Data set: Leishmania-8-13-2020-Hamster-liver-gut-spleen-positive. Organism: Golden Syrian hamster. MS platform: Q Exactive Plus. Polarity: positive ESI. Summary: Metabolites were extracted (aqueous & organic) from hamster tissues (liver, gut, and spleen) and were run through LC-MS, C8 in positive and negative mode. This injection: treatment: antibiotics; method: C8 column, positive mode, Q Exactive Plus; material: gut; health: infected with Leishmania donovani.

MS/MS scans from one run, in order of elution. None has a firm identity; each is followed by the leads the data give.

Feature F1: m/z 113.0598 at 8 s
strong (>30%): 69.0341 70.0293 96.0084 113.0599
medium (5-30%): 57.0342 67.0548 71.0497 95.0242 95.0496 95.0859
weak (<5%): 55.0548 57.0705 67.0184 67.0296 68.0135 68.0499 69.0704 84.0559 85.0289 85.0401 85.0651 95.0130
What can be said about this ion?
Likely formula C6H8O2 ([M+H]+, ion C6H9O2+).

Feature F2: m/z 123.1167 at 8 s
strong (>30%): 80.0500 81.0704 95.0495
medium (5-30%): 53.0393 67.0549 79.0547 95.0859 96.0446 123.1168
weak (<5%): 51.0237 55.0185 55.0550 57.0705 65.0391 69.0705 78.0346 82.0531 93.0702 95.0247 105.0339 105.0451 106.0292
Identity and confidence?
The ion is C9H15+.

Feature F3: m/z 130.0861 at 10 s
strong (>30%): 84.0449 [C4H6NO+]
medium (5-30%): 84.0812 [C5H10N+]
weak (<5%): 56.0502 130.0863 [C6H12NO2+ precursor]
Which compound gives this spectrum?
Tentatively Pipecolic acid, O=C(O)C1CCCCN1 (C6H11NO2, [M+H]+). Confidence 0.65.
Possible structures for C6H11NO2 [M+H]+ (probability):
65% Pipecolic acid, O=C(O)C1CCCCN1
35% something else

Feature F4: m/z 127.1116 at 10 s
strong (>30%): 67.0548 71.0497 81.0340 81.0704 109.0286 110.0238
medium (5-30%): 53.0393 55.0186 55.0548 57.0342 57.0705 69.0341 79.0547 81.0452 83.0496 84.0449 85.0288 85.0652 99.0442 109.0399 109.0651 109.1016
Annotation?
Mass differences fit H2O to 109.1016, C3H6 to 85.0652, C2H6O to 81.0704, C4H8 to 71.0497. Low-mass fragments fit 109.1016 C8H13+, 85.0652 C5H9O+, 83.0496 C5H7O+, 81.0704 C6H9+, 71.0497 C4H7O+, 69.0341 C4H5O+, 67.0548 C5H7+, 57.0705 C4H9+, 57.0342 C3H5O+, 55.0548 C4H7+, 55.0186 C3H3O+, 53.0393 C4H5+.

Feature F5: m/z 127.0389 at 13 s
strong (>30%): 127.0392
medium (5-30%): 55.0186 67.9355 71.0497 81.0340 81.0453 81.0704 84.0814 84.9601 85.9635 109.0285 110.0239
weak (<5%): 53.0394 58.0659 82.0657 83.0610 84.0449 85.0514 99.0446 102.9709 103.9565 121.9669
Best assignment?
Mass differences fit H2O to 109.0285, CO to 99.0446, CH2O2 to 81.0340, C2H2O3 to 53.0394. Low-mass fragments fit 99.0446 C5H7O2+, 81.0453 C4H5N2+, 81.0340 C5H5O+, 71.0497 C4H7O+, 55.0186 C3H3O+, 53.0394 C4H5+.

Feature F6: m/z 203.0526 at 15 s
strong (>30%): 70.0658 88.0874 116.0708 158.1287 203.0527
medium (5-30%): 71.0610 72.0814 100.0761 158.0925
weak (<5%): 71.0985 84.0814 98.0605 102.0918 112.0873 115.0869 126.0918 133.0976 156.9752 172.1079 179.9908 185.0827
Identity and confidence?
Low-mass fragments fit 71.0610 C3H7N2+.

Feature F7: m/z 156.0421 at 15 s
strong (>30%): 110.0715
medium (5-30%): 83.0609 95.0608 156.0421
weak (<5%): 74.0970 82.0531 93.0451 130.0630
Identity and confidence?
Unassigned.

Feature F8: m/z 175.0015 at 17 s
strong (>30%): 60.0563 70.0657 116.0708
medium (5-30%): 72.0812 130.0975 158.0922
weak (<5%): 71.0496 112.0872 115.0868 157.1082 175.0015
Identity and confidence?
No confident match or formula.

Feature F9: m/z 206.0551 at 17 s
strong (>30%): 146.9817 [C2H5NaO4P+] 206.0552 [C5H14NNaO4P+ precursor]
medium (5-30%): 86.0968 [C5H12N+]
weak (<5%): 60.0814 71.0735 85.0290 86.0322 87.0331 164.9926
What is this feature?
Likely Phosphocholine, C[N+](C)(C)CCOP(=O)([O-])O (C5H14NO4P, [M+Na]+). Confidence 0.90.
Possible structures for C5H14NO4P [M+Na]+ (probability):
90% Phosphocholine, C[N+](C)(C)CCOP(=O)([O-])O
10% something else

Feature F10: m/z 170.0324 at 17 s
strong (>30%): 110.0716 152.0219 [C4H7KN3O+] 170.0321 [C4H9KN3O2+ precursor]
medium (5-30%): 83.0609 [C4H7N2+] 95.0606 101.0199 119.0301 124.0869 137.0412 147.0248
weak (<5%): 134.1778
Annotation?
Tentatively Creatine, CN(CC(=O)O)C(=N)N (C4H9N3O2, [M+K]+). Another ion of the same compound would help confirm this. Confidence 0.51.

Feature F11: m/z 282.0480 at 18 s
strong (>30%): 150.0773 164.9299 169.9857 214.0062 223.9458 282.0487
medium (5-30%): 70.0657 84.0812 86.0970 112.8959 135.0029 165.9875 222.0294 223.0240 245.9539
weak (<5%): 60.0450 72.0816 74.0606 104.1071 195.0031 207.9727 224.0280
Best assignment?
Low-mass fragments fit 70.0657 C4H8N+.

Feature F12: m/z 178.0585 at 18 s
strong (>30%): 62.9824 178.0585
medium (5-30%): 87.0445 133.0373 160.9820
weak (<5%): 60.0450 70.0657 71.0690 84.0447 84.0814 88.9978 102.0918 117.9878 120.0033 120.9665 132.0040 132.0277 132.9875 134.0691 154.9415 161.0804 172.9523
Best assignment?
The ion is C6H9N3NaO2+. This scan alone may not settle the call.

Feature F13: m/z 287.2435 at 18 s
strong (>30%): 100.0760 [C5H10NO+] 171.1491 [C9H19N2O+] 287.2437 [C14H31N4O2+ precursor]
weak (<5%): 58.0658 70.0657 72.0450 72.0814 84.0811 96.9222 104.1074 112.1124 112.8958 135.0031 140.0685 142.9479 150.9765 180.9041 263.9777 269.2334 [C14H29N4O+]
What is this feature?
Likely N1,N12-Diacetylspermine, CC(=O)NCCCNCCCCNCCCNC(C)=O (C14H30N4O2, [M+H]+). Confidence 0.72.
Possible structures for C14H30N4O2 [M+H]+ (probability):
72% N1,N12-Diacetylspermine, CC(=O)NCCCNCCCCNCCCNC(C)=O
28% something else

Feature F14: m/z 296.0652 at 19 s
strong (>30%): 104.1073 [C5H14NO+ choline] 164.9299 236.9921 [C5H11KO6P+] 296.0656 [C8H20KNO6P+ precursor]
medium (5-30%): 84.0812 [C5H10N+] 86.0969 [C5H12N+] 159.0276 160.0319 169.9856 180.9039 228.0371
weak (<5%): 60.0451 60.0814 62.9825 70.0471 70.0657 129.1025 168.9635 176.0409 180.0038 198.0193 222.0287 [C5H14KNO4P+]
Annotation?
Likely Glycero-3-phosphocholine, C[N+](C)(C)CCOP(=O)([O-])OCC(O)CO (C8H20NO6P, [M+K]+). Confidence 0.75.
Possible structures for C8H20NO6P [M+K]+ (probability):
75% Glycero-3-phosphocholine, C[N+](C)(C)CCOP(=O)([O-])OCC(O)CO
25% something else

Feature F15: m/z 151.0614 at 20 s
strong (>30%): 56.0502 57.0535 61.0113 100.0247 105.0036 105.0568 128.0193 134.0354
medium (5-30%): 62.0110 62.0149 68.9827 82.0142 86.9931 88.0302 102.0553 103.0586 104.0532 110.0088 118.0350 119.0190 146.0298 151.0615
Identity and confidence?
The ion is C5H12NO2S+. What was isolated is the M+1 isotope of that ion.

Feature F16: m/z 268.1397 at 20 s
strong (>30%): 137.0458 [C5H5N4O+]
medium (5-30%): 86.0969 [C5H12N+] 132.1019 [C6H14NO2+]
weak (<5%): 119.0357 132.0768 136.0619 [C5H6N5+] 152.0565 164.9883 169.9856
Which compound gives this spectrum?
Likely formula C11H17N5O3 ([M+H]+, ion C11H18N5O3+). Confidence 0.90.

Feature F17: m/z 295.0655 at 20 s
strong (>30%): 159.0277 [C5H4N4NaO+]
medium (5-30%): 142.9481 169.9858 174.8958 196.8779
weak (<5%): 70.0658 84.0812 118.0863 120.0809 124.9376 158.9219 164.9301 175.1191 179.0903 197.1009 276.8433
Identity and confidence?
Best ion formula, uncertain: C10H8N8NaO2+. Another ion of the same compound would help confirm this. Confidence 0.53.

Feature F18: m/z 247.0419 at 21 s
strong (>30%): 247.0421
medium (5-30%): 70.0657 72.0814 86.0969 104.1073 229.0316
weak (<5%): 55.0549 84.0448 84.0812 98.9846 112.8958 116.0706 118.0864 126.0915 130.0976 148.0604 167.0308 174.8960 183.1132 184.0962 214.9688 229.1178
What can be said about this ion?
Tentative formulas, best first: C5H15N2O5S2+ (score 0.22, explains 76%). Mass differences fit H2O to 229.0316.

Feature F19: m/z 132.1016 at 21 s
strong (>30%): 86.0969 [C5H12N+] 90.0554 [C3H8NO2+]
weak (<5%): 69.0705 87.0556 114.0663 115.0502 132.1020 [C6H14NO2+ precursor]
What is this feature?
[M+H]+ of C6H13NO2; a weak lead is Leucine, CC(C)CC(N)C(=O)O or something close to it. Confidence 0.55.
Possible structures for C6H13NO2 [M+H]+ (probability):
55% Leucine, CC(C)CC(N)C(=O)O
6% Isoleucine, CCC(C)C(N)C(=O)O
39% something else

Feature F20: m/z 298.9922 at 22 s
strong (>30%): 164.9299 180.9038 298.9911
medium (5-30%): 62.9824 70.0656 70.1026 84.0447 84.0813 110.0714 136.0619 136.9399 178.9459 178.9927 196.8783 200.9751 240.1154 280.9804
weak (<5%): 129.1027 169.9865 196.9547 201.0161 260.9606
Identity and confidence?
Probably not a sample metabolite as such: iron adduct ion, FeC13H11N2OS+. Confidence 0.69.

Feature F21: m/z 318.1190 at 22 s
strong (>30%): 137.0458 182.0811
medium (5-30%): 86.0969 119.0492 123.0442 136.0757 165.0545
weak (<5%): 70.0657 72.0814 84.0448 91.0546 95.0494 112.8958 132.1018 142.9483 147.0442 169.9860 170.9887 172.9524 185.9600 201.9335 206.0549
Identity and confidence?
Low-mass fragments fit 86.0969 C5H12N+.

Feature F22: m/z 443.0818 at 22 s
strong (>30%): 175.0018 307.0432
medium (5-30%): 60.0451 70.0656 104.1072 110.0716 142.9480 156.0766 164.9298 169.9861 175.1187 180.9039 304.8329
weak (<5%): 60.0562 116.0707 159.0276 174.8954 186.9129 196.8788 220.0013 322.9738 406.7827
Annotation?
Low-mass fragments fit 156.0766 C6H10N3O2+, 110.0716 C5H8N3+, 104.1072 C5H14NO+, 70.0656 C4H8N+, 60.0451 C2H6NO+. Commonly read as 110.0716 (histidine immonium), though other structures fit.
